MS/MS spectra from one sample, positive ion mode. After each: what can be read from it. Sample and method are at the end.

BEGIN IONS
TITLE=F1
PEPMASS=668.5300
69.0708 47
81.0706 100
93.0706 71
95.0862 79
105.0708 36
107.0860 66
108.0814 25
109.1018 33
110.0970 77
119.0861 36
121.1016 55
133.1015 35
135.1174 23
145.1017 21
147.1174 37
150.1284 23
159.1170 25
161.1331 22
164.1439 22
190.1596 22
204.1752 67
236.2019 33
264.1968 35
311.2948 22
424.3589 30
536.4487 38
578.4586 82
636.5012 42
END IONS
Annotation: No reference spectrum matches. Formula: undetermined. Low-mass fragments fit 164.1439 C11H18N+, 161.1331 C12H17+, 159.1170 C12H15+, 150.1284 C10H16N+, 147.1174 C11H15+, 145.1017 C11H13+, 135.1174 C10H15+, 133.1015 C10H13+, 119.0861 C9H11+, 110.0970 C7H12N+, 109.1018 C8H13+, 108.0814 C7H10N+, 107.0860 C8H11+. Observed at 636 s.

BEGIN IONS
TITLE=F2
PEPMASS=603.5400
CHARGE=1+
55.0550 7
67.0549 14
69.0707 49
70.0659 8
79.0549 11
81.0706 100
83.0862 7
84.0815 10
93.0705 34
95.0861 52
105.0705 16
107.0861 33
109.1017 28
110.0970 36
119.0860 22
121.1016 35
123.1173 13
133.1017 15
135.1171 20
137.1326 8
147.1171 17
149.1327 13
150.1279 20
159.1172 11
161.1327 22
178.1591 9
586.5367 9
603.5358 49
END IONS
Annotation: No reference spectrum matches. Formula: undetermined. Low-mass fragments fit 161.1327 C12H17+, 159.1172 C12H15+, 150.1279 C10H16N+, 149.1327 C11H17+, 147.1171 C11H15+, 137.1326 C10H17+, 135.1171 C10H15+, 133.1017 C10H13+, 123.1173 C9H15+, 119.0860 C9H11+, 110.0970 C7H12N+, 109.1017 C8H13+, 107.0861 C8H11+, 105.0705 C8H9+, 95.0861 C7H11+, 93.0705 C7H9+. Observed at 637 s.

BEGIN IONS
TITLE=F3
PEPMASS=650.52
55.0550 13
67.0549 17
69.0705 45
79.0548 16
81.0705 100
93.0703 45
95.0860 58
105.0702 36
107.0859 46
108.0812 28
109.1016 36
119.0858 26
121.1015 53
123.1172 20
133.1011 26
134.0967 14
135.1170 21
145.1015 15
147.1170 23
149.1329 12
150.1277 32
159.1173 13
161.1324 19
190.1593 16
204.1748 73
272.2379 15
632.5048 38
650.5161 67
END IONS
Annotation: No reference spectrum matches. Formula: undetermined. Low-mass fragments fit 161.1324 C12H17+, 159.1173 C12H15+, 150.1277 C10H16N+, 149.1329 C11H17+, 147.1170 C11H15+, 145.1015 C11H13+, 135.1170 C10H15+, 134.0967 C9H12N+, 133.1011 C10H13+, 123.1172 C9H15+, 119.0858 C9H11+, 109.1016 C8H13+, 108.0812 C7H10N+, 107.0859 C8H11+, 105.0702 C8H9+, 95.0860 C7H11+, 93.0703 C7H9+, 81.0705 C6H9+, 79.0548 C6H7+. Observed at 637 s.

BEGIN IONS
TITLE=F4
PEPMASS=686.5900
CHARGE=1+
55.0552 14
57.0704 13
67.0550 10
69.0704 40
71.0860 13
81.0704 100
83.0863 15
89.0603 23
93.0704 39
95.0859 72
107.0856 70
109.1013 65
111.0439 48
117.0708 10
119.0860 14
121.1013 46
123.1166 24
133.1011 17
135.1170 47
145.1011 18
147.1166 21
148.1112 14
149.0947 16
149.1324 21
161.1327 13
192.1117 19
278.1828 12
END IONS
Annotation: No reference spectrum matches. Formula: undetermined. Low-mass fragments fit 161.1327 C12H17+, 149.1324 C11H17+, 145.1011 C11H13+, 135.1170 C10H15+, 133.1011 C10H13+, 123.1166 C9H15+, 119.0860 C9H11+, 111.0439 C6H7O2+, 109.1013 C8H13+, 107.0856 C8H11+, 95.0859 C7H11+, 93.0704 C7H9+, 89.0603 C4H9O2+, 81.0704 C6H9+, 71.0860 C5H11+, 69.0704 C5H9+, 57.0704 C4H9+. Often a marker: 89.0603 (polyethylene glycol unit); isomers are possible. Observed at 639 s.

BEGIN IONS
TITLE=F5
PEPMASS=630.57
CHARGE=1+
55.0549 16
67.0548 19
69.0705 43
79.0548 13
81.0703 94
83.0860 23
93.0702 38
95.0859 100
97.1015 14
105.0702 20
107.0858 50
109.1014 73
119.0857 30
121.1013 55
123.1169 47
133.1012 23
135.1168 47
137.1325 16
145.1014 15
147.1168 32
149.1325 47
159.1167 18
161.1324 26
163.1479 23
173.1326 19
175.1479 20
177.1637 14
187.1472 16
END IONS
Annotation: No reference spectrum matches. Formula: undetermined. Low-mass fragments fit 173.1326 C13H17+, 161.1324 C12H17+, 159.1167 C12H15+, 149.1325 C11H17+, 147.1168 C11H15+, 145.1014 C11H13+, 137.1325 C10H17+, 135.1168 C10H15+, 133.1012 C10H13+, 123.1169 C9H15+, 119.0857 C9H11+, 109.1014 C8H13+, 107.0858 C8H11+, 105.0702 C8H9+, 97.1015 C7H13+, 95.0859 C7H11+, 93.0702 C7H9+, 83.0860 C6H11+, 81.0703 C6H9+, 79.0548 C6H7+, 69.0705 C5H9+, 67.0548 C5H7+. Observed at 643 s.

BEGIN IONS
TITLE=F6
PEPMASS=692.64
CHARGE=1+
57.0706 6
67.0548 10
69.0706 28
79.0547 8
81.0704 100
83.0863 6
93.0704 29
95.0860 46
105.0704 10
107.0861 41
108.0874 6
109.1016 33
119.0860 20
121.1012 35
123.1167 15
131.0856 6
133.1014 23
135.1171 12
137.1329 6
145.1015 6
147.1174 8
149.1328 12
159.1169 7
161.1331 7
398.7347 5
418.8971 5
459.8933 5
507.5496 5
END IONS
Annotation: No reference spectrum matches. Formula: undetermined. Low-mass fragments fit 161.1331 C12H17+, 159.1169 C12H15+, 149.1328 C11H17+, 147.1174 C11H15+, 145.1015 C11H13+, 137.1329 C10H17+, 135.1171 C10H15+, 133.1014 C10H13+, 131.0856 C10H11+, 123.1167 C9H15+, 119.0860 C9H11+, 109.1016 C8H13+, 107.0861 C8H11+, 105.0704 C8H9+, 95.0860 C7H11+, 93.0704 C7H9+, 81.0704 C6H9+, 79.0547 C6H7+, 67.0548 C5H7+. Observed at 644 s.

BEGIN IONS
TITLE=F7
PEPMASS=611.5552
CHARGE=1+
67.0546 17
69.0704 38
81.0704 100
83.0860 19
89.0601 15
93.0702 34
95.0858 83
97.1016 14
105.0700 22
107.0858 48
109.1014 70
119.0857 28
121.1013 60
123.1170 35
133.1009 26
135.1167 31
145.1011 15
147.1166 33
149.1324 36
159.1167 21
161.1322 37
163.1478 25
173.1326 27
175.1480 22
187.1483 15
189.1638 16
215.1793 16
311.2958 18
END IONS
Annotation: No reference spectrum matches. Formula: undetermined. Low-mass fragments fit 173.1326 C13H17+, 149.1324 C11H17+, 145.1011 C11H13+, 135.1167 C10H15+, 123.1170 C9H15+, 119.0857 C9H11+, 109.1014 C8H13+, 107.0858 C8H11+, 105.0700 C8H9+, 97.1016 C7H13+, 95.0858 C7H11+, 93.0702 C7H9+, 89.0601 C4H9O2+, 83.0860 C6H11+, 81.0704 C6H9+, 69.0704 C5H9+, 67.0546 C5H7+. Often a marker: 89.0601 (polyethylene glycol unit); isomers are possible. Observed at 645 s.

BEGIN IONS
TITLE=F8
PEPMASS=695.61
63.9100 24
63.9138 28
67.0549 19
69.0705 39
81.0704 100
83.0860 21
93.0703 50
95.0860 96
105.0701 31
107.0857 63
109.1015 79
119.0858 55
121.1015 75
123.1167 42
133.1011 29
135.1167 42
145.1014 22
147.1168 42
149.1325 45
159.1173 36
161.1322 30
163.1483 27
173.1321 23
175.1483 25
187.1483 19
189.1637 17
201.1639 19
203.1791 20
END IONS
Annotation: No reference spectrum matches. Formula: undetermined. Low-mass fragments fit 163.1483 C12H19+, 159.1173 C12H15+, 149.1325 C11H17+, 147.1168 C11H15+, 145.1014 C11H13+, 135.1167 C10H15+, 133.1011 C10H13+, 123.1167 C9H15+, 119.0858 C9H11+, 109.1015 C8H13+, 107.0857 C8H11+, 105.0701 C8H9+, 95.0860 C7H11+, 93.0703 C7H9+, 83.0860 C6H11+, 81.0704 C6H9+. Observed at 648 s.

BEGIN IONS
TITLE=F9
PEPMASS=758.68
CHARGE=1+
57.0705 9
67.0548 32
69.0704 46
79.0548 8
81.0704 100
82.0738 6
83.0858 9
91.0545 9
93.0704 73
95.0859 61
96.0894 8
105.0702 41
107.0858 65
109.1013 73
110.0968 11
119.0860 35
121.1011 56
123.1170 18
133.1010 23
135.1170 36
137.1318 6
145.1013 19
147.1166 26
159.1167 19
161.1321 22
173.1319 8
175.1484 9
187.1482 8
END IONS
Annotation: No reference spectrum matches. Formula: undetermined. Low-mass fragments fit 159.1167 C12H15+, 145.1013 C11H13+, 135.1170 C10H15+, 133.1010 C10H13+, 123.1170 C9H15+, 119.0860 C9H11+, 110.0968 C7H12N+, 109.1013 C8H13+, 107.0858 C8H11+, 105.0702 C8H9+, 95.0859 C7H11+, 93.0704 C7H9+, 91.0545 C7H7+, 83.0858 C6H11+, 81.0704 C6H9+, 79.0548 C6H7+, 69.0704 C5H9+, 67.0548 C5H7+. Observed at 649 s.

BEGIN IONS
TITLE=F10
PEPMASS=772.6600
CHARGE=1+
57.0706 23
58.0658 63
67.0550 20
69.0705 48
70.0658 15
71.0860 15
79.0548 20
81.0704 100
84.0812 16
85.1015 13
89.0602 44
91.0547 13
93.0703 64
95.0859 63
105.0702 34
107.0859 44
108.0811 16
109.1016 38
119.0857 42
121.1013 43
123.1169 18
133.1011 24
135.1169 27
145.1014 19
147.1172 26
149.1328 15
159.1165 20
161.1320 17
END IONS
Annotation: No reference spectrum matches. Formula: undetermined. Low-mass fragments fit 149.1328 C11H17+, 147.1172 C11H15+, 145.1014 C11H13+, 135.1169 C10H15+, 133.1011 C10H13+, 123.1169 C9H15+, 119.0857 C9H11+, 109.1016 C8H13+, 108.0811 C7H10N+, 107.0859 C8H11+, 105.0702 C8H9+, 95.0859 C7H11+, 93.0703 C7H9+, 91.0547 C7H7+, 89.0602 C4H9O2+, 85.1015 C6H13+, 84.0812 C5H10N+, 81.0704 C6H9+, 79.0548 C6H7+, 71.0860 C5H11+, 70.0658 C4H8N+. Often a marker: 89.0602 (polyethylene glycol unit), 84.0812 (lysine or pipecolate immonium); isomers are possible. Observed at 651 s.

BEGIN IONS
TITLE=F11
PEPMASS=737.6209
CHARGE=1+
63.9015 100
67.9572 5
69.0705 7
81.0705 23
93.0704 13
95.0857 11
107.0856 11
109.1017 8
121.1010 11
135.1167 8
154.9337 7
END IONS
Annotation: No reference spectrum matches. Formula: undetermined. Low-mass fragments fit 135.1167 C10H15+, 109.1017 C8H13+, 107.0856 C8H11+, 95.0857 C7H11+, 93.0704 C7H9+, 81.0705 C6H9+, 69.0705 C5H9+. Observed at 654 s.

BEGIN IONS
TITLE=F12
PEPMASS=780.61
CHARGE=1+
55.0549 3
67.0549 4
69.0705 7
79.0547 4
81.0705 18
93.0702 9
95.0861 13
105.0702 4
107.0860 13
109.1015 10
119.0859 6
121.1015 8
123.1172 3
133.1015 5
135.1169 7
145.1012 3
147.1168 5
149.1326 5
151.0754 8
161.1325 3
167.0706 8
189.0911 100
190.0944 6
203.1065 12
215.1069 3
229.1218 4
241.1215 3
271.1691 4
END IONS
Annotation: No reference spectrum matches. Formula: undetermined. Low-mass fragments fit 167.0706 C9H11O3+, 147.1168 C11H15+, 135.1169 C10H15+, 133.1015 C10H13+, 119.0859 C9H11+, 109.1015 C8H13+, 107.0860 C8H11+, 95.0861 C7H11+, 93.0702 C7H9+, 81.0705 C6H9+. Observed at 658 s.

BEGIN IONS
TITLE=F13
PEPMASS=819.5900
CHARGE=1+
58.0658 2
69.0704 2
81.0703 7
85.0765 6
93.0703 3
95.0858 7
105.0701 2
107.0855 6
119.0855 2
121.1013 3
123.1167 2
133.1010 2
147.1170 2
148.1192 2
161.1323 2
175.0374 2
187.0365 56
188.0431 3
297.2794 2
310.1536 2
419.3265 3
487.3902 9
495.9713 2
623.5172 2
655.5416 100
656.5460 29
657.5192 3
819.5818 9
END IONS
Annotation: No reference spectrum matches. Formula: undetermined. Low-mass fragments fit 107.0855 C8H11+, 95.0858 C7H11+, 85.0765 C4H9N2+, 81.0703 C6H9+. Observed at 658 s.

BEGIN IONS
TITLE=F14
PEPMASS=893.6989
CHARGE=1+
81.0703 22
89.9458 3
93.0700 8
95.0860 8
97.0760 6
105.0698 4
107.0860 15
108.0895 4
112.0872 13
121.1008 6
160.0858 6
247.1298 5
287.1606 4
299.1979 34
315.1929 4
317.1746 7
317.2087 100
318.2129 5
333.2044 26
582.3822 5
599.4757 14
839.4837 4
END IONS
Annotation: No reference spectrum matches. Formula: undetermined. Low-mass fragments fit 112.0872 C5H10N3+, 107.0860 C8H11+, 97.0760 C5H9N2+, 95.0860 C7H11+, 93.0700 C7H9+, 81.0703 C6H9+. Observed at 660 s.

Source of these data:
Sample origin: Euphorbiaceae
Acquired on: Q-Exactive Plus
Preparation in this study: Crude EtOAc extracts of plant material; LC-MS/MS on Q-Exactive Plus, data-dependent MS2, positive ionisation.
Material: plant crude extract
Extract: ethyl acetate
Method: Q-Exactive Plus, ddMS2, positive mode
Setting: New Caledonia
Title: New Caledonian Euphorbiaceae part2
MassIVE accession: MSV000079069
